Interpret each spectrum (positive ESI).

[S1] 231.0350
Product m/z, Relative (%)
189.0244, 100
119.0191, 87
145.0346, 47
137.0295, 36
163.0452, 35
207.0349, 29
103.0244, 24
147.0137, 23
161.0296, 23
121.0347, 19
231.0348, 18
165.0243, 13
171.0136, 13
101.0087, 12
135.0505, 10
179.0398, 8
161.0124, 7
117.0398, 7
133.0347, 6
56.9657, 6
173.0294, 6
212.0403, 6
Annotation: Losses from the precursor: C2H2O to 189.0244, C2H4O2 to 171.0136, C3H2O3 to 145.0346. Energy setting: 27.5.

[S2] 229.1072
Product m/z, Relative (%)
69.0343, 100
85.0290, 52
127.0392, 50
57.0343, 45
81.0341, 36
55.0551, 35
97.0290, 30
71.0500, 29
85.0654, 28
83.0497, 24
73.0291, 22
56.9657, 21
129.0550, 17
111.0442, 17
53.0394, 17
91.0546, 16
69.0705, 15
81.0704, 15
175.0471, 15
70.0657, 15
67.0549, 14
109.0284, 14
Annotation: Losses from the precursor: C6H10O4 to 83.0497, C6H10O5 to 67.0549. By mass alone: 129.0550 C6H9O3+, 127.0392 C6H7O3+, 111.0442 C6H7O2+, 109.0284 C6H5O2+, 97.0290 C5H5O2+, 91.0546 C7H7+, 83.0497 C5H7O+, 81.0704 C6H9+. Energy setting: 27.5.

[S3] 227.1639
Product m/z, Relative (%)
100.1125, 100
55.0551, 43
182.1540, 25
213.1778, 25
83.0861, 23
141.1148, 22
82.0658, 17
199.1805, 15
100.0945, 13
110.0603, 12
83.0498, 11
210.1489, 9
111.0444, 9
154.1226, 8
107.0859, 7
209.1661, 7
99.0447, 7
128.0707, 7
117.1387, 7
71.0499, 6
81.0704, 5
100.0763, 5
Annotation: Best ion formula, uncertain: C13H23O3+. Much of the strong signal is not assigned to this ion. Energy setting: 27.5.

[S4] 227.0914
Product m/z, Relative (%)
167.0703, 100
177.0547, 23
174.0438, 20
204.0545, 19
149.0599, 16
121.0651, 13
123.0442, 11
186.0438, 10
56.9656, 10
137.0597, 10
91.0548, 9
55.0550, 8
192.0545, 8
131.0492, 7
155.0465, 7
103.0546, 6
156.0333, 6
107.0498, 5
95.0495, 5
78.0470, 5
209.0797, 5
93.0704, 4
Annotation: C11H15O5+; most likely C11H14O5 as [M+H]+. No structure assigned. (p = 0.85). Energy setting: 27.5.
Assigned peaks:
  m/z 55.0550 C4H7+
  m/z 91.0548 C7H7+
  m/z 93.0704 C7H9+
  m/z 95.0495 C6H7O+
  m/z 103.0546 C8H7+
  m/z 107.0498 C7H7O+
  m/z 121.0651 C8H9O+
  m/z 123.0442 C7H7O2+
  m/z 131.0492 C9H7O+ (C2H8O4 lost)
  m/z 137.0597 C8H9O2+ (C3H6O3 lost)
  m/z 149.0599 C9H9O2+ (C2H6O3 lost)
  m/z 167.0703 C9H11O3+ (C2H4O2 lost)
  m/z 177.0547 C10H9O3+ (CH6O2 lost)

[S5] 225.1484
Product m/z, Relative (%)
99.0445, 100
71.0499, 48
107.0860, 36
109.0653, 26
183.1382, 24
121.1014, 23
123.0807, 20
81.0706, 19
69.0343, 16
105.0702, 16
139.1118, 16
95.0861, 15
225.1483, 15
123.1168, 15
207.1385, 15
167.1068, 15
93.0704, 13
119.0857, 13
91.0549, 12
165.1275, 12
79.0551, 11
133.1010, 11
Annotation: C13H21O3+; most likely C13H20O3 as [M+H]+. No structure assigned. (p = 0.82). Energy setting: 27.5.
Assigned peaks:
  m/z 69.0343 C4H5O+
  m/z 71.0499 C4H7O+
  m/z 79.0551 C6H7+
  m/z 81.0706 C6H9+
  m/z 91.0549 C7H7+
  m/z 93.0704 C7H9+
  m/z 95.0861 C7H11+
  m/z 99.0445 C5H7O2+
  m/z 105.0702 C8H9+
  m/z 107.0860 C8H11+
  m/z 109.0653 C7H9O+
  m/z 119.0857 C9H11+
  m/z 121.1014 C9H13+
  m/z 123.0807 C8H11O+
  m/z 123.1168 C9H15+
  m/z 133.1010 C10H13+ (C3H8O3 lost)
  m/z 139.1118 C9H15O+ (C4H6O2 lost)
  m/z 165.1275 C11H17O+ (C2H4O2 lost)
  m/z 167.1068 C10H15O2+ (C3H6O lost)
  m/z 183.1382 C11H19O2+ (C2H2O lost)
  m/z 207.1385 C13H19O2+ (H2O lost)
  m/z 225.1483 C13H21O3+ (precursor)

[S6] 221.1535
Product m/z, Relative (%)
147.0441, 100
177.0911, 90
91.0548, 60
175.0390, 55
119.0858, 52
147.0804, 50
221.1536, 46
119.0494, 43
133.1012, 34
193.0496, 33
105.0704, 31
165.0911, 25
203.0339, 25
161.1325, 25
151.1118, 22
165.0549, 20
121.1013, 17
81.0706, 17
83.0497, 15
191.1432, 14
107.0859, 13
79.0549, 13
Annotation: C14H21O2+; most likely C14H20O2 as [M+H]+. No structure assigned. (p = 0.81). Energy setting: 27.5.
Assigned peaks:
  m/z 79.0549 C6H7+
  m/z 81.0706 C6H9+
  m/z 83.0497 C5H7O+
  m/z 91.0548 C7H7+
  m/z 105.0704 C8H9+
  m/z 107.0859 C8H11+
  m/z 119.0494 C8H7O+
  m/z 119.0858 C9H11+
  m/z 121.1013 C9H13+
  m/z 133.1012 C10H13+ (C4H8O2 lost)
  m/z 147.0804 C10H11O+ (C4H10O lost)
  m/z 151.1118 C10H15O+ (C4H6O lost)
  m/z 161.1325 C12H17+ (C2H4O2 lost)
  m/z 165.0911 C10H13O2+ (C4H8 lost)
  m/z 177.0911 C11H13O2+ (C3H8 lost)
  m/z 191.1432 C13H19O+ (CH2O lost)
  m/z 221.1536 C14H21O2+ (precursor)

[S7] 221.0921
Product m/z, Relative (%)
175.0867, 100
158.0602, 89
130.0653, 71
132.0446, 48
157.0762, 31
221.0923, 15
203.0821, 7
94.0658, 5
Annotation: [M+H]+ of C11H12N2O3; best candidate, uncertain: Oxindolylalanine, NC(CC1C(=O)Nc2ccccc21)C(=O)O. Likely class: Indoles and derivatives. (p = 0.63). Energy setting: 27.5.
Assigned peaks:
  m/z 94.0658 C6H8N+
  m/z 130.0653 C9H8N+ (C2H5NO3 lost)
  m/z 132.0446 C8H6NO+ (C3H7NO2 lost)
  m/z 157.0762 C10H9N2+ (CH2O2 + H2O lost)
  m/z 158.0602 C10H8NO+ (CH5NO2 lost)
  m/z 175.0867 C10H11N2O+ (CH2O2 lost)
  m/z 203.0821 C11H11N2O2+ (H2O lost)
  m/z 221.0923 C11H13N2O3+ (precursor)
Possible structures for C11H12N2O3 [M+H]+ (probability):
  Oxindolylalanine, NC(CC1C(=O)Nc2ccccc21)C(=O)O (63%)
  O=C(O)C1CC2c3ccccc3NOC2N1 (4%)
  2-(3-amino-2-oxo-3,4-dihydro-1H-quinolin-4-yl)acetic acid, NC1C(=O)Nc2ccccc2C1CC(=O)O (4%)
  O=C(O)C1CC2(O)c3ccccc3NC2N1 (3%)
  none of these (26%)

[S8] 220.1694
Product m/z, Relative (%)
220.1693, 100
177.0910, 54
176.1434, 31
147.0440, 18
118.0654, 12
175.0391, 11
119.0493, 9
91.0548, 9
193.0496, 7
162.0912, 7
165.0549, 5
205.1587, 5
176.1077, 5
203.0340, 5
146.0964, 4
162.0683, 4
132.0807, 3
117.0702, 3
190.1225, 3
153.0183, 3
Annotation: Best ion formula, uncertain: C14H22NO+. Energy setting: 27.5.

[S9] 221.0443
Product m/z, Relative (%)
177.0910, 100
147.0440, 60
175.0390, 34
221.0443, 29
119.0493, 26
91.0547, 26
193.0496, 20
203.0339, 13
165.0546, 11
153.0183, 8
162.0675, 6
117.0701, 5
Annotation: C11H9O5+; most likely C11H8O5 as [M+H]+. No structure assigned. (p = 0.87). Energy setting: 27.5.
Assigned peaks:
  m/z 91.0547 C7H7+
  m/z 119.0493 C8H7O+
  m/z 147.0440 C9H7O2+ (C2H2O3 lost)
  m/z 153.0183 C7H5O4+ (C4H4O lost)
  m/z 165.0546 C9H9O3+ (C2O2 lost)
  m/z 175.0390 C10H7O3+ (CH2O2 lost)
  m/z 193.0496 C10H9O4+ (CO lost)
  m/z 203.0339 C11H7O4+ (H2O lost)
  m/z 221.0443 C11H9O5+ (precursor)

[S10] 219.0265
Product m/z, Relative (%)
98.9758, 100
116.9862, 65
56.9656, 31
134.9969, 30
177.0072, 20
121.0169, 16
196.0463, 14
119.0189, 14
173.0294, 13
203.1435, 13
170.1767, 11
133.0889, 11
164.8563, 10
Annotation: Likely inorganic or metal-containing ion. (p = 0.80). Energy setting: 27.5.

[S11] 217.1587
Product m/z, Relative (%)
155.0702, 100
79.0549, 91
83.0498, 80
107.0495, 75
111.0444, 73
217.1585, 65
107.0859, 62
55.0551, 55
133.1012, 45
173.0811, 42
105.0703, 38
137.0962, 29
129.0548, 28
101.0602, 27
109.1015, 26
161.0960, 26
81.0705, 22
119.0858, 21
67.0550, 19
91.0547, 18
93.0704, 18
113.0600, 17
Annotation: Composition C15H21O+; not identified further. (p = 1.00). Energy setting: 27.5.
Assigned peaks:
  m/z 55.0551 C4H7+
  m/z 67.0550 C5H7+
  m/z 79.0549 C6H7+
  m/z 81.0705 C6H9+
  m/z 83.0498 C5H7O+
  m/z 91.0547 C7H7+
  m/z 93.0704 C7H9+
  m/z 105.0703 C8H9+
  m/z 107.0495 C7H7O+
  m/z 107.0859 C8H11+
  m/z 109.1015 C8H13+
  m/z 119.0858 C9H11+ (C6H10O lost)
  m/z 133.1012 C10H13+ (C5H8O lost)
  m/z 137.0962 C9H13O+ (C6H8 lost)
  m/z 161.0960 C11H13O+ (C4H8 lost)
  m/z 217.1585 C15H21O+ (precursor)

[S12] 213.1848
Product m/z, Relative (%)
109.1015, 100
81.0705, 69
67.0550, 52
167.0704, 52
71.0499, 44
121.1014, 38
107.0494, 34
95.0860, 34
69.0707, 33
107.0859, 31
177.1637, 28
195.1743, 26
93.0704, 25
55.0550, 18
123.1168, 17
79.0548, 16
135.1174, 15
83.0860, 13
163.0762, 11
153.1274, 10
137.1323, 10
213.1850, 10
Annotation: C13H25O2+; most likely C13H24O2 as [M+H]+. No structure assigned. (p = 0.88). Energy setting: 27.5.
Assigned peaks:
  m/z 55.0550 C4H7+
  m/z 67.0550 C5H7+
  m/z 69.0707 C5H9+
  m/z 71.0499 C4H7O+
  m/z 79.0548 C6H7+
  m/z 81.0705 C6H9+
  m/z 83.0860 C6H11+
  m/z 93.0704 C7H9+
  m/z 95.0860 C7H11+
  m/z 107.0859 C8H11+
  m/z 109.1015 C8H13+
  m/z 123.1168 C9H15+ (C4H10O2 lost)
  m/z 135.1174 C10H15+ (C3H10O2 lost)
  m/z 137.1323 C10H17+ (C3H8O2 lost)
  m/z 153.1274 C10H17O+ (C3H8O lost)
  m/z 177.1637 C13H21+ (2 H2O lost)
  m/z 195.1743 C13H23O+ (H2O lost)
  m/z 213.1850 C13H25O2+ (precursor)

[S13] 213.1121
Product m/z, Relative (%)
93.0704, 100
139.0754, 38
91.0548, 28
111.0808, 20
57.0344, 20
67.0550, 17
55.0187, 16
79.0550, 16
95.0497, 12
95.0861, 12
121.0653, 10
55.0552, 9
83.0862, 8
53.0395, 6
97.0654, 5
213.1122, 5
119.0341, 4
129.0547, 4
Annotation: C11H17O4+; most likely C11H16O4 as [M+H]+. No structure assigned. (p = 0.86). Energy setting: 27.5.
Assigned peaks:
  m/z 53.0395 C4H5+
  m/z 55.0187 C3H3O+
  m/z 55.0552 C4H7+
  m/z 57.0344 C3H5O+
  m/z 67.0550 C5H7+
  m/z 79.0550 C6H7+
  m/z 83.0862 C6H11+
  m/z 91.0548 C7H7+
  m/z 93.0704 C7H9+
  m/z 95.0497 C6H7O+
  m/z 95.0861 C7H11+
  m/z 97.0654 C6H9O+
  m/z 111.0808 C7H11O+
  m/z 119.0341 C4H7O4+ (C7H10 lost)
  m/z 121.0653 C8H9O+ (C3H8O3 lost)
  m/z 129.0547 C6H9O3+ (C5H8O lost)
  m/z 139.0754 C8H11O2+ (C3H6O2 lost)
  m/z 213.1122 C11H17O4+ (precursor)

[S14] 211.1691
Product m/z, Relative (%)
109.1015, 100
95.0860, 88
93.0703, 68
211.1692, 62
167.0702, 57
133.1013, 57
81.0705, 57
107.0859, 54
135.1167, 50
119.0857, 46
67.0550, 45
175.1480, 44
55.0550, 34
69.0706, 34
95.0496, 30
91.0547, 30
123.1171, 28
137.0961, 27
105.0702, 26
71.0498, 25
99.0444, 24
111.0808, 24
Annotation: C13H23O2+; most likely C13H22O2 as [M+H]+. No structure assigned. (p = 0.78). Energy setting: 27.5.
Assigned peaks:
  m/z 55.0550 C4H7+
  m/z 67.0550 C5H7+
  m/z 69.0706 C5H9+
  m/z 71.0498 C4H7O+
  m/z 81.0705 C6H9+
  m/z 91.0547 C7H7+
  m/z 93.0703 C7H9+
  m/z 95.0496 C6H7O+
  m/z 95.0860 C7H11+
  m/z 99.0444 C5H7O2+
  m/z 105.0702 C8H9+
  m/z 107.0859 C8H11+
  m/z 109.1015 C8H13+
  m/z 111.0808 C7H11O+
  m/z 123.1171 C9H15+ (C4H8O2 lost)
  m/z 133.1013 C10H13+ (C3H10O2 lost)
  m/z 135.1167 C10H15+ (C3H8O2 lost)
  m/z 137.0961 C9H13O+ (C4H10O lost)
  m/z 175.1480 C13H19+ (2 H2O lost)
  m/z 211.1692 C13H23O2+ (precursor)

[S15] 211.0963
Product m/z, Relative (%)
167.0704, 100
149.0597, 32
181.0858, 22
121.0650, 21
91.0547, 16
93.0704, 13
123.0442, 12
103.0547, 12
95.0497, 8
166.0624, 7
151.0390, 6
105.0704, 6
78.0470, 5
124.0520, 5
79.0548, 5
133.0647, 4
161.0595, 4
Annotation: Best ion formula, uncertain: C11H15O4+. This spectrum alone may not be enough to confirm it. (p = 0.83). Energy setting: 27.5.
Assigned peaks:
  m/z 79.0548 C6H7+
  m/z 91.0547 C7H7+
  m/z 93.0704 C7H9+
  m/z 95.0497 C6H7O+
  m/z 103.0547 C8H7+
  m/z 105.0704 C8H9+
  m/z 121.0650 C8H9O+ (C3H6O3 lost)
  m/z 123.0442 C7H7O2+ (C4H8O2 lost)
  m/z 133.0647 C9H9O+ (C2H6O3 lost)
  m/z 149.0597 C9H9O2+ (C2H6O2 lost)
  m/z 151.0390 C8H7O3+ (C3H8O lost)
  m/z 161.0595 C10H9O2+ (CH6O2 lost)
  m/z 167.0704 C9H11O3+ (C2H4O lost)
  m/z 181.0858 C10H13O3+ (CH2O lost)

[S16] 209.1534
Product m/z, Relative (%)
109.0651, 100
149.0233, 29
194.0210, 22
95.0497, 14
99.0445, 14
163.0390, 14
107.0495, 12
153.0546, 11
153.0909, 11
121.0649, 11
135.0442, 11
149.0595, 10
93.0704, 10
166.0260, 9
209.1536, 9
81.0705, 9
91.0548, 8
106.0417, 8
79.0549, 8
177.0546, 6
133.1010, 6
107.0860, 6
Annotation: C13H21O2+; most likely C13H20O2 as [M+H]+. No structure assigned. (p = 0.85). Energy setting: 27.5.
Assigned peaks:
  m/z 79.0549 C6H7+
  m/z 81.0705 C6H9+
  m/z 91.0548 C7H7+
  m/z 93.0704 C7H9+
  m/z 95.0497 C6H7O+
  m/z 99.0445 C5H7O2+
  m/z 107.0495 C7H7O+
  m/z 107.0860 C8H11+
  m/z 109.0651 C7H9O+
  m/z 121.0649 C8H9O+ (C5H12O lost)
  m/z 133.1010 C10H13+ (C3H8O2 lost)
  m/z 153.0909 C9H13O2+ (C4H8 lost)
  m/z 209.1536 C13H21O2+ (precursor)

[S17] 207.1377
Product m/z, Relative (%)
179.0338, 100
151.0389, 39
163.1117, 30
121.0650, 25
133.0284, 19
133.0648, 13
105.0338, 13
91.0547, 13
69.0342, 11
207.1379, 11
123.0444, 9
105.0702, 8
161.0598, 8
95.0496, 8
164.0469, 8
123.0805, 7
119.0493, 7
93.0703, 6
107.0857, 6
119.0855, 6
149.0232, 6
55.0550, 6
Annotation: Best ion formula, uncertain: C13H19O2+. Much of the strong signal is not assigned to this ion. Energy setting: 27.5.

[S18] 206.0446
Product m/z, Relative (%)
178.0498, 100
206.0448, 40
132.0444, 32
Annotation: [M+H]+ of C10H7NO4; best candidate, uncertain: xanthurenic acid, O=C(O)c1cc(O)c2cccc(O)c2n1. Likely class: Quinolines and derivatives. (p = 0.52). Energy setting: 27.5.
Assigned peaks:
  m/z 132.0444 C8H6NO+ (C2H2O3 lost)
  m/z 178.0498 C9H8NO3+ (CO lost)
  m/z 206.0448 C10H8NO4+ (precursor)
Possible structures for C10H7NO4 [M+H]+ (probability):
  xanthurenic acid, O=C(O)c1cc(O)c2cccc(O)c2n1 (52%)
  6-hydroxykynurenic acid, O=C(O)c1cc(=O)c2cc(O)ccc2[nH]1 (4%)
  none of these (44%)

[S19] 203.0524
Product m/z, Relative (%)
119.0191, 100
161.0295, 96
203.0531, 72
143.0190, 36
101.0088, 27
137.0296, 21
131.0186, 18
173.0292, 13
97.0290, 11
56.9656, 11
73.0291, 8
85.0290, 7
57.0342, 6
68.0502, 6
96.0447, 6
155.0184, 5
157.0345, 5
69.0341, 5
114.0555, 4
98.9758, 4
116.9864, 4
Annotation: Best ion formula, uncertain: C6H12NaO6+. Much of the strong signal is not assigned to this ion. Energy setting: 27.5.

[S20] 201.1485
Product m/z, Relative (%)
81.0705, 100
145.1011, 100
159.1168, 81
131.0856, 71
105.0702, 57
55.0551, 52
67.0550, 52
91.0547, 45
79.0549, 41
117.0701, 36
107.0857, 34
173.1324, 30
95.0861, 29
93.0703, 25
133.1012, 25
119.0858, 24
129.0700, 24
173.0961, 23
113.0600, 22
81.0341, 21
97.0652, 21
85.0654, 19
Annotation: C11H21O3+; most likely C11H20O3 as [M+H]+. No structure assigned. (p = 0.78). Energy setting: 27.5.
Assigned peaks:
  m/z 55.0551 C4H7+
  m/z 67.0550 C5H7+
  m/z 79.0549 C6H7+
  m/z 81.0341 C5H5O+
  m/z 81.0705 C6H9+
  m/z 85.0654 C5H9O+
  m/z 91.0547 C7H7+
  m/z 93.0703 C7H9+
  m/z 95.0861 C7H11+
  m/z 97.0652 C6H9O+
  m/z 105.0702 C8H9+ (C3H12O3 lost)
  m/z 107.0857 C8H11+ (C3H10O3 lost)
  m/z 113.0600 C6H9O2+ (C5H12O lost)
  m/z 117.0701 C9H9+ (C2H12O3 lost)
  m/z 119.0858 C9H11+ (C2H10O3 lost)
  m/z 131.0856 C10H11+ (CH10O3 lost)
  m/z 133.1012 C10H13+ (CH8O3 lost)

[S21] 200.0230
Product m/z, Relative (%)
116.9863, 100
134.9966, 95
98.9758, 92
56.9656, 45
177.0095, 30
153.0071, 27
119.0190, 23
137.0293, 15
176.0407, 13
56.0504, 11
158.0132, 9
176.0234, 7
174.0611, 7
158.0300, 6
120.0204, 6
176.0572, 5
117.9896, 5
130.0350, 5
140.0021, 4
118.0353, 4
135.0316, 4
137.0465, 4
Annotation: Reads as calcium adduct ion (CaC6H10NO4+). (p = 0.93). Energy setting: 27.5.

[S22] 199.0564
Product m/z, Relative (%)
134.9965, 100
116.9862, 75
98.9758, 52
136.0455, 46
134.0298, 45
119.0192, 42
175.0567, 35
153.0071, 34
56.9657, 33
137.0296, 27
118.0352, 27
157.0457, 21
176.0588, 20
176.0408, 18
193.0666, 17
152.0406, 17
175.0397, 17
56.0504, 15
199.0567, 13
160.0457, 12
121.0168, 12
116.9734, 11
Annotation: Losses from the precursor: C2H2O to 157.0457. Energy setting: 27.5.

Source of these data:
Species named by the depositors: Triadica sebifera
Mass spectrometer: Q Exactive
Study: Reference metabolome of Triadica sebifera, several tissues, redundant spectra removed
